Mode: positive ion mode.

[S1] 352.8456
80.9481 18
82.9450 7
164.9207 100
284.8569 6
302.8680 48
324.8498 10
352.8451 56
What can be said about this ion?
Likely inorganic or metal-containing ion. Confidence 0.80. tR 45 s.

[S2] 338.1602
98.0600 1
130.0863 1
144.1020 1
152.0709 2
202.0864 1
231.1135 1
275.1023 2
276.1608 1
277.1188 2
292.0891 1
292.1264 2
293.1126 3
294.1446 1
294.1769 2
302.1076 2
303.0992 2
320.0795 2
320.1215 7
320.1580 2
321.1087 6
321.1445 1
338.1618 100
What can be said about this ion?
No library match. Formula: undetermined. Small ions: 152.0709 C8H10NO2+, 144.1020 C7H14NO2+, 130.0863 C6H12NO2+, 98.0600 C5H8NO+. tR 65 s.

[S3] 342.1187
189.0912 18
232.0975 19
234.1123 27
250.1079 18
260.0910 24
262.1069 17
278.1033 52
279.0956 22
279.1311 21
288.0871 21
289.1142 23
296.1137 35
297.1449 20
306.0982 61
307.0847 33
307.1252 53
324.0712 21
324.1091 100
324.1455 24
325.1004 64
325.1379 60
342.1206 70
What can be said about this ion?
Ion C15H20NO8+, likely [M+H]+ of C15H19NO8; structure open. Confidence 0.81. tR 118 s.
Peak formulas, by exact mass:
- m/z 342.1206 precursor
- m/z 306.0982 C15H16NO6+ (loss of 2 H2O)
- m/z 296.1137 C14H18NO6+ (loss of CH2O2)
- m/z 288.0871 C15H14NO5+ (loss of 3 H2O)
- m/z 278.1033 C14H16NO5+ (loss of CH2O2 + H2O)
- m/z 262.1069 C14H16NO4+ (loss of CH4O4)
- m/z 260.0910 C14H14NO4+ (loss of CH6O4)
- m/z 250.1079 C13H16NO4+ (loss of C2H4O4)
- m/z 234.1123 C13H16NO3+ (loss of C2H4O5)
- m/z 232.0975 C13H14NO3+ (loss of C2H6O5)
- m/z 189.0912 C12H13O2+ (loss of C3H7NO6)

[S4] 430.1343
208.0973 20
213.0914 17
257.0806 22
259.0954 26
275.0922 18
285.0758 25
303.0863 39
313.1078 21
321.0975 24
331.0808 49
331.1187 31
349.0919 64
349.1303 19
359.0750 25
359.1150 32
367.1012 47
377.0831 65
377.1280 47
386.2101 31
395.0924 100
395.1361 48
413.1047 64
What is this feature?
Ion C18H24NO11+, likely [M+NH4]+ of C18H20O11; structure open. tR 133 s.

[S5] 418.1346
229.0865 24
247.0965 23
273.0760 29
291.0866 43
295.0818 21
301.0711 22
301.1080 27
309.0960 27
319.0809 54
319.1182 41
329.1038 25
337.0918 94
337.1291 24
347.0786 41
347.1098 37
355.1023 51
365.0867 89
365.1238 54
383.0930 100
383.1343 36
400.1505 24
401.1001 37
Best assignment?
Ion formula probably C17H24NO11+. Confidence 0.85. tR 133 s.
Peak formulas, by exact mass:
- m/z 365.0867 C17H17O9+ (loss of 2 H2O + NH3)
- m/z 355.1023 C16H19O9+ (loss of CH5NO2)
- m/z 337.0918 C16H17O8+ (loss of CH7NO3)
- m/z 319.0809 C16H15O7+ (loss of CH9NO4)
- m/z 301.0711 C16H13O6+ (loss of CH11NO5)
- m/z 295.0818 C14H15O7+ (loss of C3H9NO4)
- m/z 291.0866 C15H15O6+ (loss of C2H9NO5)
- m/z 273.0760 C15H13O5+ (loss of C2H11NO6)
- m/z 247.0965 C14H15O4+ (loss of C3H9NO7)
- m/z 229.0865 C14H13O3+ (loss of C3H11NO8)

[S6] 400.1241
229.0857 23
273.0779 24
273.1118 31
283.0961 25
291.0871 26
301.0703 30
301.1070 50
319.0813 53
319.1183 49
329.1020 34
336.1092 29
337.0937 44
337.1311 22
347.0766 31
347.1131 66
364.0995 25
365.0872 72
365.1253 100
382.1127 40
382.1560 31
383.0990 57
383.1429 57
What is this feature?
Ion formula probably C17H22NO10+. tR 139 s.

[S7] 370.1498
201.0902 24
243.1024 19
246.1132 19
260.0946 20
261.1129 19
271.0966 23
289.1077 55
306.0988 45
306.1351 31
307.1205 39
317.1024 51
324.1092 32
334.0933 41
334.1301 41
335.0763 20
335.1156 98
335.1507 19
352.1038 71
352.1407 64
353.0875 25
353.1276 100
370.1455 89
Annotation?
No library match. Formula: undetermined. Mass differences fit C2H6O to 324.1092, CH2O2 + H2O to 306.1351. tR 167 s.

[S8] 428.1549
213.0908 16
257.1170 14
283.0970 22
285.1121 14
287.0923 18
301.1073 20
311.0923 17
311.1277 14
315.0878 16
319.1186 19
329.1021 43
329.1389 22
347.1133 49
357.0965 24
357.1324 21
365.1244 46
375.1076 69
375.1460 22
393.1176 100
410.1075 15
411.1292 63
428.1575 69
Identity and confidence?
Ion C19H26NO10+, likely [M+NH4]+ of C19H22O10; structure open. Confidence 0.87. tR 177 s.
Peak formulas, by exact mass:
- m/z 428.1575 precursor
- m/z 411.1292 C19H23O10+ (loss of NH3)
- m/z 393.1176 C19H21O9+ (loss of H2O + NH3)
- m/z 375.1076 C19H19O8+ (loss of 2 H2O + NH3)
- m/z 365.1244 C18H21O8+ (loss of CH5NO2)
- m/z 357.0965 C19H17O7+ (loss of H9NO3)
- m/z 347.1133 C18H19O7+ (loss of CH7NO3)
- m/z 329.1021 C18H17O6+ (loss of CH9NO4)
- m/z 319.1186 C17H19O6+ (loss of C2H7NO4)
- m/z 311.0923 C18H15O5+ (loss of CH11NO5)
- m/z 301.1073 C17H17O5+ (loss of C2H9NO5)
- m/z 287.0923 C16H15O5+ (loss of C3H11NO5)
- m/z 285.1121 C17H17O4+ (loss of C2H9NO6)
- m/z 283.0970 C17H15O4+ (loss of C2H11NO6)
- m/z 257.1170 C16H17O3+ (loss of C3H9NO7)
- m/z 213.0908 C14H13O2+

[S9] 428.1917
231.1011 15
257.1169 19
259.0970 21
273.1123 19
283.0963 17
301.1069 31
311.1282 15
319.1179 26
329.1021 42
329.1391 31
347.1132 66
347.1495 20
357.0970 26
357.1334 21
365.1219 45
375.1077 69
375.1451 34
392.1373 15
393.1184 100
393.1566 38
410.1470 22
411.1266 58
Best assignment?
Ion C20H30NO9+, likely [M+NH4]+ of C20H26O9; structure open. tR 205 s.

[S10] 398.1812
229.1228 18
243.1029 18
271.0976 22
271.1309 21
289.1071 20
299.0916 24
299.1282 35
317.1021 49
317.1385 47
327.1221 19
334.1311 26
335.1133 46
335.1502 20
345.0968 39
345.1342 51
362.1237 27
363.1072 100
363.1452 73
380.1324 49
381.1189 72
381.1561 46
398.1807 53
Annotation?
Ion C19H28NO8+, likely [M+NH4]+ of C19H24O8; structure open. Confidence 0.97. tR 212 s.
Peak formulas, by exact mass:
- m/z 398.1807 precursor
- m/z 363.1452 C19H23O7+ (loss of H2O + NH3)
- m/z 345.1342 C19H21O6+ (loss of 2 H2O + NH3)
- m/z 335.1502 C18H23O6+ (loss of CH5NO2)
- m/z 335.1133 C17H19O7+ (loss of C2H9NO)
- m/z 327.1221 C19H19O5+ (loss of H9NO3)
- m/z 317.1385 C18H21O5+ (loss of CH7NO3)
- m/z 317.1021 C17H17O6+ (loss of C2H11NO2)
- m/z 299.1282 C18H19O4+ (loss of CH9NO4)
- m/z 299.0916 C17H15O5+ (loss of C2H13NO3)
- m/z 289.1071 C16H17O5+ (loss of C3H11NO3)
- m/z 271.0976 C16H15O4+ (loss of C3H13NO4)
- m/z 229.1228 C15H17O2+ (loss of C4H11NO6)

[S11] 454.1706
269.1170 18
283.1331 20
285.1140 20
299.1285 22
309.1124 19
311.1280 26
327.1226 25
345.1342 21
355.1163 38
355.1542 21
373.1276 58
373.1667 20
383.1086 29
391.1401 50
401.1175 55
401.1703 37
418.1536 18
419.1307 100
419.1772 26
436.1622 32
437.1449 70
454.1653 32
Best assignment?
Composition C21H28NO10+; not identified further. Another ion of the same compound would help confirm this. tR 238 s.

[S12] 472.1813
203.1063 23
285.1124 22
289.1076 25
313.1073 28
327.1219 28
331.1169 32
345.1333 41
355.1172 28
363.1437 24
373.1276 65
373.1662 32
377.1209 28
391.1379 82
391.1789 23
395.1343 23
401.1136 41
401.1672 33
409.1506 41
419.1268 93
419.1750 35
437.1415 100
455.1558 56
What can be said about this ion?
Composition C21H30NO11+; not identified further. Confidence 1.00. tR 256 s.
Peak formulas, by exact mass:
- m/z 455.1558 C21H27O11+ (loss of NH3)
- m/z 409.1506 C20H25O9+ (loss of CH5NO2)
- m/z 401.1672 C18H27NO9+•
- m/z 395.1343 C19H23O9+ (loss of C2H7NO2)
- m/z 391.1379 C20H23O8+ (loss of CH7NO3)
- m/z 373.1276 C20H21O7+ (loss of CH9NO4)
- m/z 363.1437 C19H23O7+ (loss of C2H7NO4)
- m/z 355.1172 C20H19O6+ (loss of CH11NO5)
- m/z 345.1333 C19H21O6+ (loss of C2H9NO5)
- m/z 331.1169 C18H19O6+ (loss of C3H11NO5)
- m/z 313.1073 C18H17O5+ (loss of C3H13NO6)
- m/z 289.1076 C16H17O5+ (loss of C5H13NO6)
- m/z 203.1063 C13H15O2+

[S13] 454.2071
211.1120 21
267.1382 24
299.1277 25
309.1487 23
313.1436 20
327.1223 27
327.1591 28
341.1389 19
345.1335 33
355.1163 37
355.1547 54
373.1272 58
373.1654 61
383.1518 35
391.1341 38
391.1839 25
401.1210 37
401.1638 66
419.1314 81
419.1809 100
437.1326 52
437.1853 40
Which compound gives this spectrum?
Composition C22H32NO9+; not identified further. tR 285 s.

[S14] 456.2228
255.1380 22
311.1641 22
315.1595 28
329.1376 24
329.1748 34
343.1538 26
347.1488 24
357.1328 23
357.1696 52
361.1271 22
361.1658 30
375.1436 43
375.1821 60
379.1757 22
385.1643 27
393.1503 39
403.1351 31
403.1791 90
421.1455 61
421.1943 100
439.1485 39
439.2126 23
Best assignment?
Ion C22H34NO9+, likely [M+NH4]+ of C22H30O9; structure open. tR 359 s.

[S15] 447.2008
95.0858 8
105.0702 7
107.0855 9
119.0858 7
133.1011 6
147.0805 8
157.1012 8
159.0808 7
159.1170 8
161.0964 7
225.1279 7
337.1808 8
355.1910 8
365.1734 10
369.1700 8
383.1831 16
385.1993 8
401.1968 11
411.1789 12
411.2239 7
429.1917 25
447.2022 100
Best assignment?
Ion C24H31O8+, likely [M+H]+ of C24H30O8; structure open. Confidence 0.72. tR 403 s.
Peak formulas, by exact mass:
- m/z 447.2022 precursor
- m/z 429.1917 C24H29O7+ (loss of H2O)
- m/z 401.1968 C23H29O6+ (loss of CH2O2)
- m/z 369.1700 C22H25O5+ (loss of C2H6O3)
- m/z 355.1910 C22H27O4+ (loss of C2H4O4)
- m/z 337.1808 C22H25O3+ (loss of C2H6O5)
- m/z 225.1279 C16H17O+
- m/z 161.0964 C11H13O+
- m/z 159.1170 C12H15+
- m/z 159.0808 C11H11O+
- m/z 157.1012 C12H13+
- m/z 147.0805 C10H11O+
- m/z 133.1011 C10H13+
- m/z 119.0858 C9H11+
- m/z 107.0855 C8H11+
- m/z 105.0702 C8H9+
- m/z 95.0858 C7H11+

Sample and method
Source given for the study: environmental samples
MS platform: Q Exactive
Extract: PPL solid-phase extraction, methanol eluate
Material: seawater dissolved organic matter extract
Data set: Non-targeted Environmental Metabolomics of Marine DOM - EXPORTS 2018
